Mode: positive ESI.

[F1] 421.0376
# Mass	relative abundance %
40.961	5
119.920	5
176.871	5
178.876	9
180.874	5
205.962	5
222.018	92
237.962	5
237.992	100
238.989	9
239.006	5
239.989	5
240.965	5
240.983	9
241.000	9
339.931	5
Candidate ion formulas, none certain: C16H17BrF3N2O3+ (78% of fragment height). The first would be C16H16BrF3N2O3 as [M+H]+. If C16H17BrF3N2O3+: fragment formulas: 240.983 C8H9BrF3+, 238.989 C8H10BrF2O+. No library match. RT = 286 s

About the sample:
Organism or sample type: Homo sapiens
Acquired on: ABI Sciex 6600 TripleTOF
Genotype: wild type
Material: Cultured cells
Strain: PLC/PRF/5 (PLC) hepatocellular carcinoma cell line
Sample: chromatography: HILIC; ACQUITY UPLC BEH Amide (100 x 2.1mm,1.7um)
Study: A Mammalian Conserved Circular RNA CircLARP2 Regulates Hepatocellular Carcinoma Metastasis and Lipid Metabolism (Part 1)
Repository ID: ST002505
